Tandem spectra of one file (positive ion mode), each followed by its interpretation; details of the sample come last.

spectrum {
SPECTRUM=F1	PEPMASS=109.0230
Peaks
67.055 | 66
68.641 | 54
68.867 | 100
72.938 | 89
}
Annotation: Reads as inorganic or metal-containing ion. This scan alone may not settle the call. Observed at 13.4 min.

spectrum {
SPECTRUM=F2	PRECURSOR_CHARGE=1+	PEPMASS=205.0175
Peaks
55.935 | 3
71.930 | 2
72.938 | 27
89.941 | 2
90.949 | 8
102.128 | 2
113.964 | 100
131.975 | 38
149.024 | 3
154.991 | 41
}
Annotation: Reads as inorganic or metal-containing ion. Observed at 13.4 min.

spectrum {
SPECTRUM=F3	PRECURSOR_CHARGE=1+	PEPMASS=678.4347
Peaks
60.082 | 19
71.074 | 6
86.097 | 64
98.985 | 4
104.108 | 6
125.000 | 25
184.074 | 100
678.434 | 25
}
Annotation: Ranked ion formulas (unconfirmed): C34H65NO10P+ (score 0.60, explains 91%); C39H61NNaO7+ (score 0.17, explains 91%); C36H65KNO8+ (score 0.09, explains 91%). If right, neutral C34H64NO10P, [M+H]+. Under C34H65NO10P+: peaks explained: 184.074 C5H15NO4P+, 125.000 C2H6O4P+, 104.108 C5H14NO+, 86.097 C5H12N+, 60.082 C3H10N+. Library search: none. Observed at 13.4 min.

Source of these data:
Organism: Mus musculus
Acquired on: Q Exactive
Preparation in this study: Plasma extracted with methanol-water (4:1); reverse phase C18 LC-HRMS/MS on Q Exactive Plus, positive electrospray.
This injection: treatment: antibiotics; method: C18 positive, Q Exactive Plus; material: blood plasma; health: healthy; extract: methanol-water (4:1); strain: C57Bl/6j
Data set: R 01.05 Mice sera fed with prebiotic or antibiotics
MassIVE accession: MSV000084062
